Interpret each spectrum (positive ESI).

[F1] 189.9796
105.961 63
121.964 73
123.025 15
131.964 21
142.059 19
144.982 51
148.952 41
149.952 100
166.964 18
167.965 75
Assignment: Reads as inorganic or metal-containing ion. (p = 0.80). Eluted at 0.4 min.

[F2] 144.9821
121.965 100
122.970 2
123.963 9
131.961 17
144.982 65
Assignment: Reads as inorganic or metal-containing ion. (p = 0.80). Eluted at 3.3 min.

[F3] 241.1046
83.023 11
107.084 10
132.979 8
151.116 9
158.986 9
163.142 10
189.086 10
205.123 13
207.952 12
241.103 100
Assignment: Tentative composition C10H18NaO5+. Another ion of the same compound would help confirm this. Eluted at 2.8 min.

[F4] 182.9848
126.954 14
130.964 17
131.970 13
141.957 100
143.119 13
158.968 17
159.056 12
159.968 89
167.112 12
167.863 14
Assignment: Reads as inorganic or metal-containing ion. This scan alone may not settle the call. (p = 0.78). Eluted at 2.9 min.

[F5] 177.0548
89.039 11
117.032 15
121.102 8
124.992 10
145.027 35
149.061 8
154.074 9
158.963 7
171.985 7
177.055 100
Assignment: C10H9O3+; most likely C10H8O3 as [M+H]+. No structure assigned. Eluted at 1.5 min.

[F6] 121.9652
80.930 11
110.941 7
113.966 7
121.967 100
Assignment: Reads as inorganic or metal-containing ion. (p = 0.80). Eluted at 2.8 min.

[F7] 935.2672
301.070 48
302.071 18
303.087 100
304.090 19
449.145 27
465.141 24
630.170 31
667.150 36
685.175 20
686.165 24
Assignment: Tentative composition C39H51O26+. (p = 0.76). Eluted at 2.8 min.
Peak formulas, by exact mass: 301.070 C16H13O6+; 303.087 C16H15O6+; 685.175 C26H37O21+

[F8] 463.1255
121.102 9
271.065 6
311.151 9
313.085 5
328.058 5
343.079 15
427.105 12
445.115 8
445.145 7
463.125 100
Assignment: Ion formula C22H23O11+; adduct and structure open. This scan alone may not settle the call. Eluted at 2.5 min.

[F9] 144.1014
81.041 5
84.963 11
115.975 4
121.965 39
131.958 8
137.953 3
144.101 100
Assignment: Ion formula C7H14NO2+; adduct and structure open. Eluted at 0.4 min.

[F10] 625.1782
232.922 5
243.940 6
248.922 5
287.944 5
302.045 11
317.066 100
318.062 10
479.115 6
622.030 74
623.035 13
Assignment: Ion formula C28H33O16+; adduct and structure open. This scan alone may not settle the call. (p = 0.98). Eluted at 2.7 min.
Peak formulas, by exact mass: 317.066 C16H13O7+; 479.115 C22H23O12+

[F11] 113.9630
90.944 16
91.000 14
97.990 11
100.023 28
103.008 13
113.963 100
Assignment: Reads as inorganic or metal-containing ion. This scan alone may not settle the call. (p = 0.60). Eluted at 2.7 min.

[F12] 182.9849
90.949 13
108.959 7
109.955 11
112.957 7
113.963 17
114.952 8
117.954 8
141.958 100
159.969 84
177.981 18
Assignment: Reads as inorganic or metal-containing ion. This scan alone may not settle the call. (p = 0.78). Eluted at 0.4 min.

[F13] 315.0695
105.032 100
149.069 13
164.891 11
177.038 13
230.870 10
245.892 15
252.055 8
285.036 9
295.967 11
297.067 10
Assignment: Ion formula C13H15O9+; adduct and structure open. This scan alone may not settle the call. Some main peaks are unassigned, so the spectrum may be mixed. Eluted at 1.2 min.

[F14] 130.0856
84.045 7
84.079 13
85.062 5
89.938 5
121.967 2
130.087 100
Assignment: Ion formula C6H12NO2+; adduct and structure open. This scan alone may not settle the call. Eluted at 0.3 min.

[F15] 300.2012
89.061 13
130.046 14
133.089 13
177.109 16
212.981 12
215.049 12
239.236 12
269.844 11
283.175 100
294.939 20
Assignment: Tentative composition C12H30NO7+. Another ion of the same compound would help confirm this. (p = 0.80). Eluted at 1.5 min.
Peak formulas, by exact mass: 89.061 C4H9O2+; 283.175 C12H27O7+

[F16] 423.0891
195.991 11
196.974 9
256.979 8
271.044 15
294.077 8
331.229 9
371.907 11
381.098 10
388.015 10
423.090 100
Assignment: Tentative composition C17H20NaO11+. This scan alone may not settle the call. Eluted at 2.5 min.

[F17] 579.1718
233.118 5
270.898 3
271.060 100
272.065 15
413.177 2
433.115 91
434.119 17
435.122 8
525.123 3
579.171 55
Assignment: Tentatively Isorhoifolin, CC1OC(OCC2OC(Oc3cc(O)c4c(=O)cc(-c5ccc(O)cc5)oc4c3)C(O)C(O)C2O)C(O)C(O)C1O or a related isomer (C27H30O14, [M+H]+). (p = 0.66). Eluted at 2.6 min.
Ranked candidates for C27H30O14 [M+H]+: Isorhoifolin, CC1OC(OCC2OC(Oc3cc(O)c4c(=O)cc(-c5ccc(O)cc5)oc4c3)C(O)C(O)C2O)C(O)C(O)C1O (0.66); not listed (0.34)
Peak formulas, by exact mass: 233.118 C14H17O3+; 271.060 C15H11O5+; 433.115 C21H21O10+; 579.171 C27H31O14+ precursor

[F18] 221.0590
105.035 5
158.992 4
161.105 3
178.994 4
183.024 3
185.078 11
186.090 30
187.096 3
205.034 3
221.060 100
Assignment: Ion formula C10H10ClN4+; adduct and structure open. This scan alone may not settle the call. Eluted at 1.3 min.

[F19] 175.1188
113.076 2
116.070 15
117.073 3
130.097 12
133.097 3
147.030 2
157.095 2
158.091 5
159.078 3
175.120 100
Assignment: Likely Arginine, NC(N)=NCCCC(N)C(=O)O (C6H14N4O2, [M+H]+). Class: Carboxylic acids and derivatives. This scan alone may not settle the call. (p = 0.82). Eluted at 0.3 min.
Ranked candidates for C6H14N4O2 [M+H]+: Arginine, NC(N)=NCCCC(N)C(=O)O (0.82); not listed (0.18)
Peak formulas, by exact mass: 116.070 C5H10NO2+ (piece *CCCC(N)C(=O)O); 130.097 C5H12N3O+; 133.097 C5H13N2O2+; 158.091 C6H12N3O2+; 175.120 C6H15N4O2+ precursor

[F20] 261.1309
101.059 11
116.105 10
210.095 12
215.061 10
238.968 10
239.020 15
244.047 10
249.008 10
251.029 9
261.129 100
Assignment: Ion formula C10H22NaO6+; adduct and structure open. Another ion of the same compound would help confirm this. Eluted at 1.4 min.

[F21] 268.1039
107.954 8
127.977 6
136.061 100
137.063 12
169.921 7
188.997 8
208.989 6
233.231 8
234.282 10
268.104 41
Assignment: C10H14N5O4+; most likely C10H13N5O4 as [M+H]+. No structure assigned. Class: Purine nucleosides. (p = 0.71). Eluted at 0.5 min.
Ranked candidates for C10H13N5O4 [M+H]+: Adenosine, Nc1ncnc2c1ncn2C1OC(CO)C(O)C1O (0.20); 2-(hydroxymethyl)-5-(2-imino-1H-purin-9-yl)oxolane-3,4-diol, N=c1nc2c(c[nH]1)ncn2C1OC(CO)C(O)C1O (0.03); not listed (0.77)
Peak formulas, by exact mass: 136.061 C5H6N5+; 268.104 C10H14N5O4+ precursor

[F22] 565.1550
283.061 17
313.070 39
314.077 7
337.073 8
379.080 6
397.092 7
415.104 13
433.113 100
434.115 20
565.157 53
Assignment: Tentatively O=c1cc(-c2ccc(O)cc2)oc2c(C3OC(CO)C(O)C(O)C3OC3OC(CO)C(O)C3O)c(O)cc(O)c12 or a related isomer (C26H28O14, [M+H]+). Class: Flavonoids. (p = 0.52). Eluted at 2.2 min.
Ranked candidates for C26H28O14 [M+H]+: Isovitexin 2''-O-arabinoside, O=c1cc(-c2ccc(O)cc2)oc2cc(O)c(C3OC(CO)C(O)C(O)C3OC3OCC(O)C(O)C3O)c(O)c12 (0.10); O=c1cc(-c2ccc(O)cc2)oc2c(C3OC(CO)C(O)C(O)C3OC3OCC(O)C(O)C3O)c(O)cc(O)c12 (0.06); O=c1cc(-c2ccc(O)cc2)oc2c(C3OC(CO)C(O)C(O)C3OC3OC(CO)C(O)C3O)c(O)cc(O)c12 (0.04); not listed (0.80)
Peak formulas, by exact mass: 283.061 C16H11O5+; 313.070 C17H13O6+; 337.073 C12H17O11+; 397.092 C21H17O8+; 433.113 C21H21O10+; 565.157 C26H29O14+ precursor

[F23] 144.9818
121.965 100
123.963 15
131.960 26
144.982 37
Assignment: Reads as inorganic or metal-containing ion. (p = 0.80). Eluted at 1.4 min.

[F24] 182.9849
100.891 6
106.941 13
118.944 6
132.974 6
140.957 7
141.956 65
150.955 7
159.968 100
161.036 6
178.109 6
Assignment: Reads as inorganic or metal-containing ion. This scan alone may not settle the call. (p = 0.78). Eluted at 0.9 min.

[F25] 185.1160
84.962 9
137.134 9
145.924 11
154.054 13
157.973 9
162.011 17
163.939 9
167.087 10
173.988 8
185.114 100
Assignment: Tentative composition C6H13N6O+. Another ion of the same compound would help confirm this. Eluted at 2.4 min.

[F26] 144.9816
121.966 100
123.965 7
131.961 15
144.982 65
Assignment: Reads as inorganic or metal-containing ion. (p = 0.80). Eluted at 2.3 min.

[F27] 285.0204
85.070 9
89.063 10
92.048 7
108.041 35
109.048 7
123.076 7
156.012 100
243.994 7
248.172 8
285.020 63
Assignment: Ion formula C10H10ClN4O2S+; adduct and structure open. Eluted at 2.3 min.

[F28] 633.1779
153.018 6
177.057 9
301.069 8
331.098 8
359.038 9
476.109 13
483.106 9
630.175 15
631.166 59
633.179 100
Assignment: Tentative composition C28H34NaO15+. Eluted at 2.8 min.

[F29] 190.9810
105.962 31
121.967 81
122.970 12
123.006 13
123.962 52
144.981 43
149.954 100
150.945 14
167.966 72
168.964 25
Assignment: Reads as inorganic or metal-containing ion. (p = 0.80). Eluted at 0.9 min.

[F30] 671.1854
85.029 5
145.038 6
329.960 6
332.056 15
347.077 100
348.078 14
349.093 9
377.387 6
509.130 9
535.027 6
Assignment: C29H35O18+; most likely C29H34O18 as [M+H]+. No structure assigned. Class: Flavonoids. (p = 0.90). Eluted at 2.2 min.
Ranked candidates for C29H34O18 [M+H]+: COc1cc(-c2oc3cc(O)c(OC)c(O)c3c(=O)c2OC2OC(COC3OC(CO)C(O)C(O)C3O)C(O)C(O)C2O)ccc1O (0.08); Limocitrin 3-O-sophoroside, COc1cc(-c2oc3c(OC)c(O)cc(O)c3c(=O)c2OC2OC(CO)C(O)C(O)C2OC2OC(CO)C(O)C(O)C2O)ccc1O (0.03); COc1cc(-c2oc3c(OC)c(O)cc(O)c3c(=O)c2OC2OC(COC3OC(CO)C(O)C(O)C3O)C(O)C(O)C2O)ccc1O (in silico) (0.03); not listed (0.86)
Peak formulas, by exact mass: 85.029 C4H5O2+; 347.077 C17H15O8+; 349.093 C17H17O8+; 509.130 C23H25O13+

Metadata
Species: Citrus sinensis
Mass spectrometer: maXis 4G
Preparation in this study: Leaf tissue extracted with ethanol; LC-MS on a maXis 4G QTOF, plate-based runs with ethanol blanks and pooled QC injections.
Extract: ethanol
Strain: Valencia orange
Material: leaf
Dataset: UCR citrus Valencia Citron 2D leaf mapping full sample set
